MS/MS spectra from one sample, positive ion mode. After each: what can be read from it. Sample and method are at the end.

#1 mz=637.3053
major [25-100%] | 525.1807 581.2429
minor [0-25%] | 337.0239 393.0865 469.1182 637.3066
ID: Ion formula probably C33H51O8P2+. This ion alone may not settle the call. Confidence 0.70. Observed at 487 s.
Fragment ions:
  m/z 337.0239 C11H15O8P2+
  m/z 393.0865 C15H23O8P2+
  m/z 525.1807 C25H35O8P2+
  m/z 581.2429 C29H43O8P2+
  m/z 637.3066 C33H51O8P2+ (precursor)

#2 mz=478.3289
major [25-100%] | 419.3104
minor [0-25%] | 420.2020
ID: Ion formula C24H49NO6P+; adduct and structure open. A better scan would help confirm this. Much of the strong signal is not assigned to this ion. Observed at 450 s.

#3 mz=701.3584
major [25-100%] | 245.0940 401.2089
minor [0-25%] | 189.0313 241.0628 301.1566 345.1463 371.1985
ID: Ion formula probably C35H59O10P2+. Confidence 0.75. Observed at 505 s.
Fragment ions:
  m/z 189.0313 C7H10O4P+
  m/z 241.0628 C11H14O4P+
  m/z 245.0940 C11H18O4P+
  m/z 401.2089 C20H34O6P+

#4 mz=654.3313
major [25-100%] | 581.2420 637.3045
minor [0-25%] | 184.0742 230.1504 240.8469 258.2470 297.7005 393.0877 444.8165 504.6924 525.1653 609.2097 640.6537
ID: Ion formula probably C33H54NO8P2+. Confidence 0.58. Observed at 476 s.
Chance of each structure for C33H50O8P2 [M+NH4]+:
  CC(C)(C)c1ccc(OP2(=O)OCC3(CO2)COP(=O)(Oc2ccc(C(C)(C)C)cc2C(C)(C)C)OC3)c(C(C)(C)C)c1, p=33%
  other, p=67%
Fragment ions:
  m/z 184.0742 C5H15NO4P+
  m/z 393.0877 C15H23O8P2+
  m/z 581.2420 C29H43O8P2+
  m/z 637.3045 C33H51O8P2+

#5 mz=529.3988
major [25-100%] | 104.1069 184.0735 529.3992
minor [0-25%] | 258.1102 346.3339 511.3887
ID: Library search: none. Formula candidates: C32H53N2O4+ (score 0.74, explains 89%); C25H58N2O7P+ (score 0.23, explains 96%). If right, neutral C32H52N2O4, [M+H]+. Under C32H53N2O4+: main product ions: 511.3887 C32H51N2O3+, 104.1069 C5H14NO+. Losses from the precursor: H2O to 511.3887. Observed at 478 s.

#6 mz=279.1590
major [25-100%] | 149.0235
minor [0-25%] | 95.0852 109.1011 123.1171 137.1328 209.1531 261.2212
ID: [M+H]+ of C16H22O4; a weak lead is Dibutyl phthalate, CCCCOC(=O)c1ccccc1C(=O)OCCCC or something close to it. Likely class: Benzene and substituted derivatives. Confidence 0.51. Observed at 500 s.
Chance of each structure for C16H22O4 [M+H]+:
  Dibutyl phthalate, CCCCOC(=O)c1ccccc1C(=O)OCCCC, p=51%
  Diisobutyl phthalate, CC(C)COC(=O)c1ccccc1C(=O)OCC(C)C, p=7%
  MEHP, CCCCC(CC)COC(=O)c1ccccc1C(=O)O, p=5%
  other, p=37%
Fragment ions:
  m/z 95.0852 C7H11+
  m/z 109.1011 C8H13+
  m/z 123.1171 C9H15+
  m/z 137.1328 C10H17+
  m/z 149.0235 C8H5O3+

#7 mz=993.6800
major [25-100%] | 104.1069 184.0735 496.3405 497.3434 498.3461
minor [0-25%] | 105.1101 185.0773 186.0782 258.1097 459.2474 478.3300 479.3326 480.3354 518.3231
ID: Ion formula probably C48H101N2O14P2+. The selected precursor is its M+2 isotope peak. Confidence 0.58. Observed at 462 s.

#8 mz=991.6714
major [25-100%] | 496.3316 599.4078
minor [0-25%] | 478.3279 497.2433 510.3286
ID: Ion formula C48H101N2O14P2+; adduct and structure open. A better scan would help confirm this. Confidence 0.96. Observed at 449 s.
Fragment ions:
  m/z 478.3279 C24H49NO6P+
  m/z 496.3316 C24H52NO5P2+

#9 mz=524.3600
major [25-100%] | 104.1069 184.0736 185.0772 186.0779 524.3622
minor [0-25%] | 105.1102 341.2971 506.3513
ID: Ion formula probably C26H53NO7P+. The selected precursor is its M+2 isotope peak. Confidence 0.83. Observed at 469 s.

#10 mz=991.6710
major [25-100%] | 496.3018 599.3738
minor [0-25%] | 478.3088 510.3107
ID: Ion formula C48H101N2O14P2+; adduct and structure open. A better scan would help confirm this. Confidence 0.95. Observed at 459 s.
Fragment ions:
  m/z 510.3107 C24H50NO6P2+

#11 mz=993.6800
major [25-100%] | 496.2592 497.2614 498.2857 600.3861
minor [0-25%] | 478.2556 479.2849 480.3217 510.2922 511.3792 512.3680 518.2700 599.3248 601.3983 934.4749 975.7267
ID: Ion formula probably C48H101N2O14P2+. The selected precursor is its M+2 isotope peak. Confidence 0.67. Observed at 463 s.

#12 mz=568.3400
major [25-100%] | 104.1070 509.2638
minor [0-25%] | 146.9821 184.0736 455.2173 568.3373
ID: C28H52NNaO7P+; most likely C28H52NO7P as [M+Na]+. No structure assigned. Likely class: Glycerophospholipids. Confidence 0.76. Observed at 443 s.
Fragment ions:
  m/z 104.1070 C5H14NO+
  m/z 146.9821 C2H5NaO4P+
  m/z 509.2638 C25H43NaO7P+
  m/z 568.3373 C28H52NNaO7P+ (precursor)

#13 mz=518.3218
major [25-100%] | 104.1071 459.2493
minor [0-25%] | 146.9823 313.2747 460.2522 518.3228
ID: Likely the lipid LPC 16:0 (C24H50NO7P, [M+Na]+). Confidence 0.72. Observed at 446 s.
Fragment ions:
  m/z 104.1071 C5H14NO+
  m/z 146.9823 C2H5NaO4P+
  m/z 313.2747 C19H37O3+
  m/z 459.2493 C21H41NaO7P+
  m/z 518.3228 C24H50NNaO7P+ (precursor)

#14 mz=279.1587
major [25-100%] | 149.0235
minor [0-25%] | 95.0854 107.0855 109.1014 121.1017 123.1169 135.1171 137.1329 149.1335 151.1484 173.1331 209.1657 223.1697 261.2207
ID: C16H23O4+; most likely C16H22O4 as [M+H]+. No structure assigned. Confidence 0.95. Observed at 512 s.
Chance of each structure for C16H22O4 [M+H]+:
  Dibutyl phthalate, CCCCOC(=O)c1ccccc1C(=O)OCCCC, p=30%
  Diisobutyl phthalate, CC(C)COC(=O)c1ccccc1C(=O)OCC(C)C, p=7%
  MEHP, CCCCC(CC)COC(=O)c1ccccc1C(=O)O, p=5%
  other, p=58%
Fragment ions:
  m/z 95.0854 C7H11+
  m/z 109.1014 C8H13+
  m/z 123.1169 C9H15+
  m/z 137.1329 C10H17+
  m/z 149.0235 C8H5O3+

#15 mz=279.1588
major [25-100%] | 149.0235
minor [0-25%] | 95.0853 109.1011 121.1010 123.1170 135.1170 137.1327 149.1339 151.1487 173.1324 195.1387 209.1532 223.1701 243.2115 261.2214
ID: C16H23O4+; most likely C16H22O4 as [M+H]+. No structure assigned. Confidence 0.95. Observed at 523 s.
Chance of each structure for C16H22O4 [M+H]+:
  Dibutyl phthalate, CCCCOC(=O)c1ccccc1C(=O)OCCCC, p=30%
  Diisobutyl phthalate, CC(C)COC(=O)c1ccccc1C(=O)OCC(C)C, p=7%
  MEHP, CCCCC(CC)COC(=O)c1ccccc1C(=O)O, p=5%
  other, p=58%
Fragment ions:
  m/z 95.0853 C7H11+
  m/z 109.1011 C8H13+
  m/z 123.1170 C9H15+
  m/z 137.1327 C10H17+
  m/z 149.0235 C8H5O3+

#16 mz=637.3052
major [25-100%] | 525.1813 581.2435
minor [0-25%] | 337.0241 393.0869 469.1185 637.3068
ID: Ion formula probably C33H51O8P2+. This ion alone may not settle the call. Confidence 0.68. Observed at 467 s.
Fragment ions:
  m/z 337.0241 C11H15O8P2+
  m/z 393.0869 C15H23O8P2+
  m/z 469.1185 C21H27O8P2+
  m/z 525.1813 C25H35O8P2+
  m/z 581.2435 C29H43O8P2+
  m/z 637.3068 C33H51O8P2+ (precursor)

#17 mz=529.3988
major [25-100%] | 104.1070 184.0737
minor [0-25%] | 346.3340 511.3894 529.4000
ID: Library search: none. Formula candidates: C32H53N2O4+ (score 0.82, explains 88%). Under C32H53N2O4+: fragment formulas: 511.3894 C32H51N2O3+, 104.1070 C5H14NO+. Observed at 456 s.

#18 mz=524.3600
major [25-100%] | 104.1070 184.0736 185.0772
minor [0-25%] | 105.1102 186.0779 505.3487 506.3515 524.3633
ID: Ion formula probably C26H53NO7P+. The selected precursor is its M+2 isotope peak. Confidence 0.82. Observed at 463 s.

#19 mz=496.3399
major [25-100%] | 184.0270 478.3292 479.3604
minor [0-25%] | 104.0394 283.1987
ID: Ion formula probably C24H51NO7P+. Confidence 0.78. Observed at 536 s.
Fragment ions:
  m/z 478.3292 C24H49NO6P+

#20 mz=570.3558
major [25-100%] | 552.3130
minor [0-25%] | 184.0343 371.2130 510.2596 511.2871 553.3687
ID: Ion formula C30H53NO7P+; adduct and structure open. A better scan would help confirm this. Much of the strong signal is not assigned to this ion. Observed at 440 s.

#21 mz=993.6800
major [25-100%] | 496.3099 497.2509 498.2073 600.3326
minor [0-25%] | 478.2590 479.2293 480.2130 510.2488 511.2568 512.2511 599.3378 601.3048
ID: Ion formula probably C48H101N2O14P2+. The selected precursor is its M+2 isotope peak. Confidence 0.65. Observed at 451 s.

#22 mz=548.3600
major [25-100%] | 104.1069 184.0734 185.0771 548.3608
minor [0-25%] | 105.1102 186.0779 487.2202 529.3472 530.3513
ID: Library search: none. Formula: undetermined. Losses from the precursor: H2O to 530.3513. Low-mass fragments fit 104.1069 C5H14NO+. Observed at 442 s.

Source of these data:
Mass spectrometer: LTQ Velos ETD
Study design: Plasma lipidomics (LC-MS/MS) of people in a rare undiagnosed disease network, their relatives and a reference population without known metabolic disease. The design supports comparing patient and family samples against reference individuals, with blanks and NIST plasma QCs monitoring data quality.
Method: LC-MS/MS lipidomics positive mode
Run type: pooled QC
Title: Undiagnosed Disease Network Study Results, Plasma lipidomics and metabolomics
